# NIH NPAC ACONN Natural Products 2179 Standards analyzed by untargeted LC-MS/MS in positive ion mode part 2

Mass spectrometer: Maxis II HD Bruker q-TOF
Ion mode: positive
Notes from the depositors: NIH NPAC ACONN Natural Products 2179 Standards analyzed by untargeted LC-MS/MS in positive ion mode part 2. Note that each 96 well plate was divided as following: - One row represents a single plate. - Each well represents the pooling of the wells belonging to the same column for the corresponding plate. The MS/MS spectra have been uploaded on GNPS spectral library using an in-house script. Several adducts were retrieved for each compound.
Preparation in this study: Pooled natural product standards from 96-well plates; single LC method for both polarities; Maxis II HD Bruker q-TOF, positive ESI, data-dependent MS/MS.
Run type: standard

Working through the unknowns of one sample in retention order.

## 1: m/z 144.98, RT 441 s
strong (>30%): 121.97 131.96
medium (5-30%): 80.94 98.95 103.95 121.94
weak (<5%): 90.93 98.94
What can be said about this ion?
Ion formula probably C5H2N2NaS+. This scan alone may not settle the call.

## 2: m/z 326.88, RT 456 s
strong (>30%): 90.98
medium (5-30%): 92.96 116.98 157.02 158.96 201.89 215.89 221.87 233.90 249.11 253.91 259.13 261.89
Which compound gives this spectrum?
Likely inorganic or metal-containing ion. (p = 0.80)

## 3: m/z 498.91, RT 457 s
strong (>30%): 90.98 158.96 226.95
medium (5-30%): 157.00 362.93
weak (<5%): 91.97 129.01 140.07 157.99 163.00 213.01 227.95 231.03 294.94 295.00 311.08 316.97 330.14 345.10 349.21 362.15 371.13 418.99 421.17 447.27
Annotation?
Likely salt cluster ion: C7H3O10F6Na6+. (p = 0.96)

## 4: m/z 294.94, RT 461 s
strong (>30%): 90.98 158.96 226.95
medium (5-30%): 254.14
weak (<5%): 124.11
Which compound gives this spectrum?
Likely salt cluster ion: C4O4F6Na3+. (p = 0.97)

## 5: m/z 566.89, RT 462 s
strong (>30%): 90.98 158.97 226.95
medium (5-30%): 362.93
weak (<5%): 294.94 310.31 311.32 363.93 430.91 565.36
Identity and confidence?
Likely inorganic or metal-containing ion. (p = 0.80)

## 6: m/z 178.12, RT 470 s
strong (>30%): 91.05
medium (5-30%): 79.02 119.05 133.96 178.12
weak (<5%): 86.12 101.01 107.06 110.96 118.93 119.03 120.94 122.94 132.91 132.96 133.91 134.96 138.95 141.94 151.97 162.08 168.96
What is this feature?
Ion formula probably C11H16NO+. This scan alone may not settle the call. (p = 0.83)

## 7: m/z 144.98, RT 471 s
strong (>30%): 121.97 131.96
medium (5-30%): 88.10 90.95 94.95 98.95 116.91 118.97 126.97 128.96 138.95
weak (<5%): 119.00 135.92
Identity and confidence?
Likely chromium adduct ion: CrC2H7NO3+. This scan alone may not settle the call. (p = 0.68)

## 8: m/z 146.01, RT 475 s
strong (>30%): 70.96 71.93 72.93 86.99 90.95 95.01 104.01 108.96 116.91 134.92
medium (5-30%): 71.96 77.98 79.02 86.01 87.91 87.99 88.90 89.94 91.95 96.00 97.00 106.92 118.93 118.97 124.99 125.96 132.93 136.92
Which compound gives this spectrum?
Likely inorganic or metal-containing ion. This scan alone may not settle the call. (p = 0.78)

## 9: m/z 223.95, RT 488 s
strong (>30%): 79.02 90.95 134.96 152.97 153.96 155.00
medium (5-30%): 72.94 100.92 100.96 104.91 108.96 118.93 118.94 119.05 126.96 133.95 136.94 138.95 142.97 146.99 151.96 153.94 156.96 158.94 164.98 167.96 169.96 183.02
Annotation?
Likely inorganic or metal-containing ion. This scan alone may not settle the call. (p = 0.78)

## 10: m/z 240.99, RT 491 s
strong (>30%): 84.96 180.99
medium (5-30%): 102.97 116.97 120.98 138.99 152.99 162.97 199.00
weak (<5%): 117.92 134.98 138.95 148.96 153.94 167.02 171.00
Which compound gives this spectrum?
Likely inorganic or metal-containing ion. (p = 0.80)

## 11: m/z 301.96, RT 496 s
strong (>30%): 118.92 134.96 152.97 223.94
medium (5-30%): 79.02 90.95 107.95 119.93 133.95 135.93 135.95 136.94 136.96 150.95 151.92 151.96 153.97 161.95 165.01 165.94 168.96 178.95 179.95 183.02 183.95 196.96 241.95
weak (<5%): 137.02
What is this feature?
Likely inorganic or metal-containing ion. (p = 0.80)

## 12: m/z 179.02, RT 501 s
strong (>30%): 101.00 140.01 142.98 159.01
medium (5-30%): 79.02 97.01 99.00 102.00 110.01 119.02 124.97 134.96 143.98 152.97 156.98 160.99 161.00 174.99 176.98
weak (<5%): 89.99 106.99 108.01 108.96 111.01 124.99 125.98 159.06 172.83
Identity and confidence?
The ion is C4H12NaO2S2+. This ion alone may not settle the call.

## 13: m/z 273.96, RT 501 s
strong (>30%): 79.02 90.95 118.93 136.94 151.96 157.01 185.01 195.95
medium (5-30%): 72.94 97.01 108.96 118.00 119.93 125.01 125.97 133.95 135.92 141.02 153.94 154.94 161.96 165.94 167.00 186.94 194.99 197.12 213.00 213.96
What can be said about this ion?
Likely inorganic or metal-containing ion. This scan alone may not settle the call. (p = 0.63)

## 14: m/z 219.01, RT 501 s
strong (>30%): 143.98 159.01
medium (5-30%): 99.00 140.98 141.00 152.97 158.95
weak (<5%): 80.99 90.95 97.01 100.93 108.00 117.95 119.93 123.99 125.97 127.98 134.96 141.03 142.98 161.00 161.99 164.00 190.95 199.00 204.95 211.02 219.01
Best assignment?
Likely inorganic or metal-containing ion. This scan alone may not settle the call. (p = 0.68)

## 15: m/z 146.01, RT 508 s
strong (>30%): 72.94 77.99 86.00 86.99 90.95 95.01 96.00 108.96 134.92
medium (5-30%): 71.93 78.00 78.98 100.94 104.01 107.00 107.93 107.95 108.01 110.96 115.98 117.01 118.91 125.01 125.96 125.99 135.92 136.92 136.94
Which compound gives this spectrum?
Likely inorganic or metal-containing ion. This scan alone may not settle the call. (p = 0.78)
